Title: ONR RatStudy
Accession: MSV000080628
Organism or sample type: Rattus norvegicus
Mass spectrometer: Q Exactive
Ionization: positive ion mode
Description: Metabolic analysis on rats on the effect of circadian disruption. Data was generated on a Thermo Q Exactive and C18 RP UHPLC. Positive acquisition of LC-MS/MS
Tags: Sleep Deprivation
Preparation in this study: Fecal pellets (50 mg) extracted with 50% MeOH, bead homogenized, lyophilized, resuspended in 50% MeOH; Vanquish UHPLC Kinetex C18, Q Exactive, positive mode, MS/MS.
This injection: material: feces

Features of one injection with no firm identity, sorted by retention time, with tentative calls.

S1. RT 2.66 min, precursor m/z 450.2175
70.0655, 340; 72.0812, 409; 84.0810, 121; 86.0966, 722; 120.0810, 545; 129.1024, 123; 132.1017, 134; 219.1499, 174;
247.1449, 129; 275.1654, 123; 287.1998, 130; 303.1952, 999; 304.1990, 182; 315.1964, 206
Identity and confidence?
Small ions: 120.0810 C8H10N+, 86.0966 C5H12N+, 84.0810 C5H10N+, 72.0812 C4H10N+, 70.0655 C4H8N+. Possible markers: 120.0810 (phenylalanine immonium), 86.0966 (leucine or isoleucine immonium), 70.0655 (proline immonium). Tentative formulas, best first: C29H28N3O2+ 0.25.

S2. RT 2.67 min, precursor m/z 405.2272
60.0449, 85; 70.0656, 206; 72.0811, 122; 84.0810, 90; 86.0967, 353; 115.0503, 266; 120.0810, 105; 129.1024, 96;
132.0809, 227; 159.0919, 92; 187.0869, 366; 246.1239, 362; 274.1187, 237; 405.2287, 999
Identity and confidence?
Small ions: 132.0809 C9H10N+, 120.0810 C8H10N+, 86.0967 C5H12N+, 84.0810 C5H10N+, 72.0811 C4H10N+, 70.0656 C4H8N+, 60.0449 C2H6NO+. Possible markers: 120.0810 (phenylalanine immonium), 86.0967 (leucine or isoleucine immonium), 84.0810 (lysine or pipecolate immonium).

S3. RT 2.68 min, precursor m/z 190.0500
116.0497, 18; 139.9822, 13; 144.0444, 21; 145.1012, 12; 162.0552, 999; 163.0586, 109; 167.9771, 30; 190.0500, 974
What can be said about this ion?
Mass differences fit CO to 162.0552. Likely Kynurenic acid, O=C(O)c1cc(=O)c2ccccc2[nH]1 (C10H7NO3, [M+H]+). Likely class: Quinolines and derivatives.
Chance of each structure for C10H7NO3 [M+H]+: Kynurenic acid, O=C(O)c1cc(=O)c2ccccc2[nH]1: 0.79; 8-hydroxy-2-quinolinecarboxylic acid, O=C(O)c1ccc2cccc(O)c2n1: 0.05; something else: 0.16
